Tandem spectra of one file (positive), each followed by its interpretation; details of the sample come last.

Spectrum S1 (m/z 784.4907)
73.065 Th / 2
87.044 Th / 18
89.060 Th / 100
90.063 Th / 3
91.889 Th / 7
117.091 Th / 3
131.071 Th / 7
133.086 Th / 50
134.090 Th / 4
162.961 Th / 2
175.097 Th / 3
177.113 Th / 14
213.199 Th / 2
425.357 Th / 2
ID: Likely HO-PEG17-OH, OCCOCCOCCOCCOCCOCCOCCOCCOCCOCCOCCOCCOCCOCCOCCOCCOCCO (C34H70O18, [M+NH4]+). Confidence 0.86. It comes off at 3.0 min.
Peak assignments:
- 177.113 C8H17O4+
- 133.086 C6H13O3+
- 131.071 C6H11O3+
- 89.060 C4H9O2+
- 87.044 C4H7O2+
Possible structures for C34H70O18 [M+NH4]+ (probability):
- HO-PEG17-OH, OCCOCCOCCOCCOCCOCCOCCOCCOCCOCCOCCOCCOCCOCCOCCOCCOCCO: 86%
- not listed: 14%

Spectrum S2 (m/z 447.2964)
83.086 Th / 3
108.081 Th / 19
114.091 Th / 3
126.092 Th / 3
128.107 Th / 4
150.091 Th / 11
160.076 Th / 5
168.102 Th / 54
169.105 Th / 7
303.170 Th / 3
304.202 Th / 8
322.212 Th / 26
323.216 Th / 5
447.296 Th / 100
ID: Best ion formula, uncertain: C24H39N4O4+. Confidence 0.78. It comes off at 3.0 min.
Peak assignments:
- 447.296 C24H39N4O4+ precursor
- 322.212 C17H28N3O3+
- 304.202 C17H26N3O2+
- 303.170 C17H23N2O3+
- 168.102 C9H14NO2+
- 160.076 C10H10NO+
- 150.091 C9H12NO+
- 128.107 C7H14NO+
- 126.092 C7H12NO+
- 114.091 C6H12NO+
- 108.081 C7H10N+
- 83.086 C6H11+

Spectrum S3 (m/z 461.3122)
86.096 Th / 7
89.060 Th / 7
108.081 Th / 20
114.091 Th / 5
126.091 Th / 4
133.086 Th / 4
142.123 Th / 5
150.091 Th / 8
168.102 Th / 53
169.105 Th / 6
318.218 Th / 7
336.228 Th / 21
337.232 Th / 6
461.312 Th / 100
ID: Tentative formulas, best first: C25H41N4O4+, score 0.53. If right, neutral C25H40N4O4, [M+H]+. Assuming C25H41N4O4+: assigned ions: 336.228 C18H30N3O3+, 318.218 C18H28N3O2+, 168.102 C9H14NO2+, 150.091 C9H12NO+, 142.123 C8H16NO+, 126.091 C7H12NO+, 114.091 C6H12NO+, 108.081 C7H10N+, 86.096 C5H12N+. It comes off at 3.1 min.

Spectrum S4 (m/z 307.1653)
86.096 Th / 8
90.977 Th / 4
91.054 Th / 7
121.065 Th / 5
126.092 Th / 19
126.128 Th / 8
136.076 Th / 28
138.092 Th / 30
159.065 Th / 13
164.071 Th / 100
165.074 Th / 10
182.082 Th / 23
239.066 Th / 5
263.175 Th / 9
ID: Composition C16H23N2O4+; not identified further. A better scan would help confirm this. Confidence 0.92. It comes off at 3.4 min.
Peak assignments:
- 263.175 C15H23N2O2+
- 182.082 C9H12NO3+
- 164.071 C9H10NO2+
- 159.065 C7H11O4+
- 138.092 C8H12NO+
- 136.076 C8H10NO+
- 126.128 C8H16N+
- 126.092 C7H12NO+
- 121.065 C8H9O+
- 91.054 C7H7+
- 86.096 C5H12N+

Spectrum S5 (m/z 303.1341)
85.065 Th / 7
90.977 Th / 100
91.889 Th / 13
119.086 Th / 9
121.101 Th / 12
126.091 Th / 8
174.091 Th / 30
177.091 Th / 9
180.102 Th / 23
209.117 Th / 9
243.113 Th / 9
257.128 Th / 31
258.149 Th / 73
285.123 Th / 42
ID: Best ion formula, uncertain: C16H19N2O4+. Some main peaks are unassigned, so the spectrum may be mixed. It comes off at 3.5 min.

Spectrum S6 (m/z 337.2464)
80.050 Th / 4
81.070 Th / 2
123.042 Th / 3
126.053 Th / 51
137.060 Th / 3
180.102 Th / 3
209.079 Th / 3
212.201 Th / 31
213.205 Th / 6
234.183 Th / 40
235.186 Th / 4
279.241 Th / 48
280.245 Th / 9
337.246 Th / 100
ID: Likely 2-[3-(decanoylamino)propyl-dimethylazaniumyl]acetate, CCCCCCCCCC(=O)NCCC[N+](C)(C)CC(=O)[O-] (C17H34N2O3, [M+Na]+). Confidence 0.71. It comes off at 3.7 min.
Peak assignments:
- 337.246 C17H34N2NaO3+ precursor
- 279.241 C15H32N2NaO+
- 234.183 C13H25NNaO+
- 212.201 C13H26NO+
- 180.102 C10H14NO2+
- 137.060 C8H9O2+
- 126.053 C4H9NNaO2+
- 123.042 C5H8NaO2+
- 81.070 C6H9+
- 80.050 C5H6N+
Possible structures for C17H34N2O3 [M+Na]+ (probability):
- 2-[3-(decanoylamino)propyl-dimethylazaniumyl]acetate, CCCCCCCCCC(=O)NCCC[N+](C)(C)CC(=O)[O-]: 71%
- not listed: 29%

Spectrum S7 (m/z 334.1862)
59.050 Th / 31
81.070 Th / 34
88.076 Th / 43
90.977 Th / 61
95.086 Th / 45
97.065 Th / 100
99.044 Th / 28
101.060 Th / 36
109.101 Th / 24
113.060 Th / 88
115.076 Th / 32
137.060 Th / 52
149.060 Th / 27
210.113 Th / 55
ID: Best ion formula, uncertain: C15H28NO7+. Confidence 0.58. It comes off at 3.7 min.
Peak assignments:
- 149.060 C9H9O2+
- 137.060 C8H9O2+
- 115.076 C6H11O2+
- 113.060 C6H9O2+
- 109.101 C8H13+
- 101.060 C5H9O2+
- 99.044 C5H7O2+
- 97.065 C6H9O+
- 95.086 C7H11+
- 88.076 C4H10NO+
- 81.070 C6H9+
- 59.050 C3H7O+

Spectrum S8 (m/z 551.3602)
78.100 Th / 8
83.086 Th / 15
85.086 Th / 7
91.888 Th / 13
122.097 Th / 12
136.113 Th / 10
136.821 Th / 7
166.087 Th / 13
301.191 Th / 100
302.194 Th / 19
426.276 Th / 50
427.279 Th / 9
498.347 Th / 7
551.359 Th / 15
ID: Best ion formula, uncertain: C32H47N4O4+. Confidence 0.50. It comes off at 3.8 min.
Peak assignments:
- 551.359 C32H47N4O4+ precursor
- 426.276 C25H36N3O3+
- 301.191 C18H25N2O2+
- 166.087 C9H12NO2+
- 136.113 C9H14N+
- 122.097 C8H12N+
- 83.086 C6H11+

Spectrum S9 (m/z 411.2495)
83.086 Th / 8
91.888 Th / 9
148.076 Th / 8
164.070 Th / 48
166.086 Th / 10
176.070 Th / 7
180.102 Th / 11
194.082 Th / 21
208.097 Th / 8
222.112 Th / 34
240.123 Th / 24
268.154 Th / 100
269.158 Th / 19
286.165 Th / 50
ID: Likely formula C21H34N2O6 ([M+H]+, ion C21H35N2O6+). Confidence 0.88. It comes off at 3.9 min.
Peak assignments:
- 286.165 C14H24NO5+
- 268.154 C14H22NO4+
- 240.123 C12H18NO4+
- 222.112 C12H16NO3+
- 208.097 C11H14NO3+
- 194.082 C10H12NO3+
- 180.102 C10H14NO2+
- 176.070 C10H10NO2+
- 166.086 C9H12NO2+
- 164.070 C9H10NO2+
- 148.076 C9H10NO+
- 83.086 C6H11+

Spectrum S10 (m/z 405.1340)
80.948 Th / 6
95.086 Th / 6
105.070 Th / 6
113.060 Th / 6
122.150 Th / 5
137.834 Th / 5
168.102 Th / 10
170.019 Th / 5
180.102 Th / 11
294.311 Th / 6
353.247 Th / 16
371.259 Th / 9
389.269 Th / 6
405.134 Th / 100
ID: Best ion formula, uncertain: C22H23ClN2NaO2+. It comes off at 4.0 min.

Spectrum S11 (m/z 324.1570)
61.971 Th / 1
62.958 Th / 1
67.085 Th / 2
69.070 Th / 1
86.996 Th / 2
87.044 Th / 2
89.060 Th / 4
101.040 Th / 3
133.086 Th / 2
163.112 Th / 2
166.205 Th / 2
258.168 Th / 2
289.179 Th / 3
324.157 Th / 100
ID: Best ion formula, uncertain: C18H23NNaO3+. Another ion of the same compound would help confirm this. Confidence 0.73. It comes off at 4.0 min.
Peak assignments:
- 324.157 C18H23NNaO3+ precursor
- 163.112 C11H15O+
- 87.044 C4H7O2+
- 69.070 C5H9+

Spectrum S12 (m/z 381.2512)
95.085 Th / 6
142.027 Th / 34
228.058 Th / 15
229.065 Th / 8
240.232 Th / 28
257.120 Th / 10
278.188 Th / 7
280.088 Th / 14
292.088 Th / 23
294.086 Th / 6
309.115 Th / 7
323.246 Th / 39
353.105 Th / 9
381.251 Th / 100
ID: Mass differences fit C2H8NO4P to 240.232. Small ions: 95.085 C7H11+. It comes off at 4.2 min.

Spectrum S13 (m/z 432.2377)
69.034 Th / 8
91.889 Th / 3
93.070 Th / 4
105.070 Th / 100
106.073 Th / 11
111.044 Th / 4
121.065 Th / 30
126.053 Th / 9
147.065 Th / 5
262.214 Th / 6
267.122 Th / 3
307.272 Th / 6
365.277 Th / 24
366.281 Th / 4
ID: Best ion formula, uncertain: C24H34NO6+. Confidence 0.85. It comes off at 4.2 min.
Peak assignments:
- 147.065 C6H11O4+
- 121.065 C8H9O+
- 105.070 C8H9+
- 69.034 C4H5O+

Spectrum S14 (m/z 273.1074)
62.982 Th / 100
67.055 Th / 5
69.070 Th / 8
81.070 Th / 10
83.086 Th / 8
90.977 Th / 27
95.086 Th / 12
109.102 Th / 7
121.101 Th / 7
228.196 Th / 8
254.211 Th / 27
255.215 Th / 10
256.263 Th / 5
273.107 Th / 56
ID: Small ions: 121.101 C9H13+, 95.086 C7H11+, 83.086 C6H11+, 81.070 C6H9+, 69.070 C5H9+, 67.055 C5H7+. It comes off at 4.4 min.

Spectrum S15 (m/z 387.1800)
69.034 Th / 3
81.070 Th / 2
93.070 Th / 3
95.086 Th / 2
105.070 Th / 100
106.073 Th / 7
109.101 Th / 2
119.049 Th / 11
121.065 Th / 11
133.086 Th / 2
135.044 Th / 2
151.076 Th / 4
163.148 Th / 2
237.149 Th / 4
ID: Likely formula C22H26O6 ([M+H]+, ion C22H27O6+). Confidence 0.89. It comes off at 4.6 min.
Peak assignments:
- 151.076 C9H11O2+
- 121.065 C8H9O+
- 119.049 C8H7O+
- 105.070 C8H9+
Possible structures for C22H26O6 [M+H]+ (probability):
- Cc1ccc(C2OC3COC(c4ccc(C)cc4)OC3C(C(O)CO)O2)cc1: 51%
- Cc1ccc(C2OCC(C3OC(c4ccc(C)cc4)OC3C(O)CO)O2)cc1: 5%
- Cc1ccc(C2OCC(C(O)C(O)C3COC(c4ccc(C)cc4)O3)O2)cc1: 4%
- not listed: 40%

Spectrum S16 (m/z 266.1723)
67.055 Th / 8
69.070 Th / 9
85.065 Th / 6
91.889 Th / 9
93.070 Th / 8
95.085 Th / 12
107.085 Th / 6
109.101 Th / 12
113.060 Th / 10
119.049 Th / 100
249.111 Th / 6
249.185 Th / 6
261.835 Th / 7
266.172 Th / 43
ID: Best ion formula, uncertain: C13H25NNaO3+. Another ion of the same compound would help confirm this. Confidence 0.59. It comes off at 4.7 min.
Peak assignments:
- 266.172 C13H25NNaO3+ precursor
- 119.049 C8H7O+
- 113.060 C6H9O2+
- 109.101 C8H13+
- 107.085 C8H11+
- 95.085 C7H11+
- 93.070 C7H9+
- 85.065 C5H9O+
- 69.070 C5H9+
- 67.055 C5H7+

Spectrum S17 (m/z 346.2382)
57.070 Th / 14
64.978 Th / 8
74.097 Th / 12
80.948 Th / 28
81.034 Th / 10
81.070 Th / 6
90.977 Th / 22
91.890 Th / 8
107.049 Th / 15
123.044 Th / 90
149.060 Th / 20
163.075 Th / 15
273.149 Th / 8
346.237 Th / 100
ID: Likely formula C21H31NO3 ([M+H]+, ion C21H32NO3+). Confidence 0.90. It comes off at 4.9 min.
Peak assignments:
- 346.237 C21H32NO3+ precursor
- 273.149 C17H21O3+
- 163.075 C10H11O2+
- 149.060 C9H9O2+
- 123.044 C7H7O2+
- 107.049 C7H7O+
- 81.070 C6H9+
- 81.034 C5H5O+
- 74.097 C4H12N+
- 57.070 C4H9+
Possible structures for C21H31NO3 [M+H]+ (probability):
- CC(C)CNC(=O)C=CC=CCCCCCCc1ccc(O)c(O)c1 (in silico): 21%
- not listed: 79%

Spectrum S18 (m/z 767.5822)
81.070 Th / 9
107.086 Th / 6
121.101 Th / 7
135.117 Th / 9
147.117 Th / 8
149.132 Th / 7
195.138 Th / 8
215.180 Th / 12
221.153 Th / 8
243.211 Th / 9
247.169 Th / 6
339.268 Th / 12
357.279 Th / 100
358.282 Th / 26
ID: Tentatively CC(CCC(=O)OC1CCC2(C)C(CCC3C2CC(O)C2(C)C(C(C)CCC(=O)O)CCC32)C1)C1CCC2C3CCC4CC(O)CCC4(C)C3CC(O)C12C or a related isomer (C48H78O7, [M+H]+). Confidence 0.51. It comes off at 5.0 min.
Peak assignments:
- 357.279 C24H37O2+
- 339.268 C24H35O+
- 247.169 C16H23O2+
- 243.211 C18H27+
- 221.153 C14H21O2+
- 215.180 C16H23+
- 195.138 C12H19O2+
- 149.132 C11H17+
- 147.117 C11H15+
- 135.117 C10H15+
- 121.101 C9H13+
- 107.086 C8H11+
- 81.070 C6H9+

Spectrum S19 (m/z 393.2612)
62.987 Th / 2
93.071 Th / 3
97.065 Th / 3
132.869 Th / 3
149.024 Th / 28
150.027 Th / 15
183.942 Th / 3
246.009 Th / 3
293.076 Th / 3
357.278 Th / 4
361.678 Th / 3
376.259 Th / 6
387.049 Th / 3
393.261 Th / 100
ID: Composition C21H38NaO5+; not identified further. Another ion of the same compound would help confirm this. It comes off at 5.1 min.

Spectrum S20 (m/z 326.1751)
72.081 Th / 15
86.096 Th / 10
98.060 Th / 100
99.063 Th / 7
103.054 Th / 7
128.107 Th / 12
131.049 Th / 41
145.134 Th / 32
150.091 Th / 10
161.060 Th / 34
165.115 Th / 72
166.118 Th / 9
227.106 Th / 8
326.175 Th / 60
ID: Tentatively O=C(C=CC=CCCC=Cc1ccc2c(c1)OCO2)N1CCCC1 (C20H23NO3, [M+H]+). Confidence 0.70. It comes off at 5.1 min.
Peak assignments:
- 326.175 C20H24NO3+ precursor
- 227.106 C15H15O2+
- 165.115 C10H15NO+•
- 161.060 C10H9O2+
- 150.091 C9H12NO+
- 131.049 C9H7O+
- 128.107 C7H14NO+
- 103.054 C8H7+
- 98.060 C5H8NO+
- 86.096 C5H12N+
- 72.081 C4H10N+
Possible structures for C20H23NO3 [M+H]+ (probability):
- O=C(C=CC=CCCC=Cc1ccc2c(c1)OCO2)N1CCCC1: 70%
- not listed: 30%

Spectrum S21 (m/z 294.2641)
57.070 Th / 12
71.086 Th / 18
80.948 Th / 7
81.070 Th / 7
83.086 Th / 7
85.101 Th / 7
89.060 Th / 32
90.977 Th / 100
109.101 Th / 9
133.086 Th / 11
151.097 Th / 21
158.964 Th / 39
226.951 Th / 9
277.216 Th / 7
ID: Likely formula C15H32O4 ([M+NH4]+, ion C15H36NO4+). Some main peaks are unassigned, so the spectrum may be mixed. It comes off at 5.1 min.

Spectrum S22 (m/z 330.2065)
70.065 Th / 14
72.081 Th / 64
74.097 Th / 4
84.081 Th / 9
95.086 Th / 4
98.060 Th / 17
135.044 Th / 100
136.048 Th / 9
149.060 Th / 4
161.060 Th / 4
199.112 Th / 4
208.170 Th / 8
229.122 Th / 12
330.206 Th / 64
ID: Tentatively Piperamide-C9:1, O=C(CCCCCCC=Cc1ccc2c(c1)OCO2)N1CCCC1 (C20H27NO3, [M+H]+). Confidence 0.66. It comes off at 5.3 min.
Peak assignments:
- 330.206 C20H28NO3+ precursor
- 229.122 C15H17O2+
- 208.170 C13H22NO+
- 135.044 C8H7O2+
- 98.060 C5H8NO+
- 84.081 C5H10N+
- 74.097 C4H12N+
- 72.081 C4H10N+
- 70.065 C4H8N+
Possible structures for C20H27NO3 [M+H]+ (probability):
- Piperamide-C9:1, O=C(CCCCCCC=Cc1ccc2c(c1)OCO2)N1CCCC1: 66%
- not listed: 34%

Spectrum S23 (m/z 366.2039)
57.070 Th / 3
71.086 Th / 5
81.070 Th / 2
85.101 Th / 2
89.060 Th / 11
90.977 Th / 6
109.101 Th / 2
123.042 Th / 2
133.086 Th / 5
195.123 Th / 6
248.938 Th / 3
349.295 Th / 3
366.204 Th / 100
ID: Tentatively Piperolein B, O=C(CCCCCCC=Cc1ccc2c(c1)OCO2)N1CCCCC1 (C21H29NO3, [M+Na]+). Another ion of the same compound would help confirm this. Confidence 0.54. It comes off at 5.7 min.
Peak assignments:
- 366.204 C21H29NNaO3+ precursor
- 123.042 C5H8NaO2+
- 109.101 C8H13+
- 85.101 C6H13+
- 81.070 C6H9+
- 71.086 C5H11+
- 57.070 C4H9+

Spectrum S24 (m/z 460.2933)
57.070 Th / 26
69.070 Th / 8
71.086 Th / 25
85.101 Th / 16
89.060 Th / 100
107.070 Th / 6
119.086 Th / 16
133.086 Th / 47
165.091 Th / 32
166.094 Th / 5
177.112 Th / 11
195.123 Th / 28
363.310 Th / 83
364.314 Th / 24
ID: Tentatively CCCCCCCCCCCCOCCOCCOCCOCCOS(=O)(=O)O or a related isomer (C20H42O8S, [M+NH4]+). Confidence 0.53. It comes off at 6.0 min.
Peak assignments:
- 363.310 C20H43O5+
- 195.123 C8H19O5+
- 177.112 C8H17O4+
- 165.091 C10H13O2+
- 133.086 C6H13O3+
- 119.086 C9H11+
- 107.070 C4H11O3+
- 89.060 C4H9O2+
- 85.101 C6H13+
- 71.086 C5H11+
- 69.070 C5H9+
- 57.070 C4H9+
Possible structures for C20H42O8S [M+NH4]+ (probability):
- CCCCCCCCCCCCOCCOCCOCCOCCOS(=O)(=O)O: 53%
- not listed: 47%

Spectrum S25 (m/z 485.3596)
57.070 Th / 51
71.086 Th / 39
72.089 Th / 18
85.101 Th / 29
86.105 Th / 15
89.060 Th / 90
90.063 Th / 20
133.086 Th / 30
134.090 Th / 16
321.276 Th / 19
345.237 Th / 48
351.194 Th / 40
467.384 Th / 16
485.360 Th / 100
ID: Likely formula C29H50O4 ([M+Na]+, ion C29H50NaO4+). Another ion of the same compound would help confirm this. Confidence 0.85. It comes off at 6.0 min.
Peak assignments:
- 485.360 C29H50NaO4+ precursor
- 321.276 C19H38NaO2+
- 85.101 C6H13+
- 71.086 C5H11+
- 57.070 C4H9+

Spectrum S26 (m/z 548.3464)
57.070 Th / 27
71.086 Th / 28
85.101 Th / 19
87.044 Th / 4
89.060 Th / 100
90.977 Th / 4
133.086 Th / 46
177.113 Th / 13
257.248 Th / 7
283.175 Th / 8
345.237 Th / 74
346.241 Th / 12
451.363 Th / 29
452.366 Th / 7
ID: Tentatively CCCCCCCCCCCCOCCOCCOCCOCCOCCOCCOS(=O)(=O)O or a related isomer (C24H50O10S, [M+NH4]+). A better scan would help confirm this. Confidence 0.54. It comes off at 6.0 min.
Peak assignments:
- 451.363 C24H51O7+
- 283.175 C12H27O7+
- 257.248 C16H33O2+
- 177.113 C8H17O4+
- 133.086 C6H13O3+
- 89.060 C4H9O2+
- 85.101 C6H13+
- 71.086 C5H11+
- 57.070 C4H9+
Possible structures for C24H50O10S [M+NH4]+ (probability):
- CCCCCCCCCCCCOCCOCCOCCOCCOCCOCCOS(=O)(=O)O: 54%
- not listed: 46%

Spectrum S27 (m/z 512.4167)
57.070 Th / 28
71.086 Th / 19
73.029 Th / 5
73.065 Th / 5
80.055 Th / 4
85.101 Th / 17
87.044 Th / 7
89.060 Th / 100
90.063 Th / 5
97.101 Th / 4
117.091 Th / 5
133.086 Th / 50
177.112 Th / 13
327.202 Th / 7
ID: Tentatively Dodecylheptaglycol, CCCCCCCCCCCCOCCOCCOCCOCCOCCOCCOCCO or a related isomer (C26H54O8, [M+NH4]+). Likely class: Organooxygen compounds. Confidence 0.54. It comes off at 6.0 min.
Peak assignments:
- 327.202 C14H31O8+
- 177.112 C8H17O4+
- 133.086 C6H13O3+
- 117.091 C6H13O2+
- 89.060 C4H9O2+
- 87.044 C4H7O2+
- 85.101 C6H13+
- 73.065 C4H9O+
- 73.029 C3H5O2+
- 71.086 C5H11+
- 57.070 C4H9+
Possible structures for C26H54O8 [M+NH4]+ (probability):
- Dodecylheptaglycol, CCCCCCCCCCCCOCCOCCOCCOCCOCCOCCOCCO: 54%
- not listed: 46%

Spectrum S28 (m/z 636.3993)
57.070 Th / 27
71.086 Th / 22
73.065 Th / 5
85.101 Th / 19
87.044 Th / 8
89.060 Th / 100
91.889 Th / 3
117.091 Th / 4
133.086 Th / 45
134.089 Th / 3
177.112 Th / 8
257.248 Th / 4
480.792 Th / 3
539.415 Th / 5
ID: Likely formula C28H58O12S ([M+NH4]+, ion C28H62NO12S+). Likely class: Organic sulfuric acids and derivatives. Confidence 0.82. It comes off at 6.1 min.
Peak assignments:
- 539.415 C28H59O9+
- 257.248 C16H33O2+
- 177.112 C8H17O4+
- 133.086 C6H13O3+
- 89.060 C4H9O2+
- 87.044 C4H7O2+
- 85.101 C6H13+
- 73.065 C4H9O+
- 71.086 C5H11+
- 57.070 C4H9+
Possible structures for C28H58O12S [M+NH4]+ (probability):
- CCCCCCCCCCCCOCCOCCOCCOCCOCCOCCOCCOCCOS(=O)(=O)O: 50%
- not listed: 50%

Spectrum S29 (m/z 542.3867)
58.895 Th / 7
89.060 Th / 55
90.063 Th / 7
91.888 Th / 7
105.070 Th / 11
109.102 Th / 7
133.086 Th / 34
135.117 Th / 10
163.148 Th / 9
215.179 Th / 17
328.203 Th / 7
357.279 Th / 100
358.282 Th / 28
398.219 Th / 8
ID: Small ions: 163.148 C12H19+, 135.117 C10H15+, 133.086 C6H13O3+, 109.102 C8H13+, 105.070 C8H9+, 89.060 C4H9O2+. Often a marker: 133.086 (polyethylene glycol unit), 89.060 (polyethylene glycol unit); isomers are possible. It comes off at 6.5 min.

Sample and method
Organism or sample type: Homo sapiens
MS platform: Q Exactive
Preparation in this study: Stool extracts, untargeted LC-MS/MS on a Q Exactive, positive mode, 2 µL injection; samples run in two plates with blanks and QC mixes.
Clinical group: schizophrenia
Method: positive mode, Q Exactive
Material: stool
Dataset: Schizophrenia and aging study
Keywords: Metabolomics, Stool, LC/MS
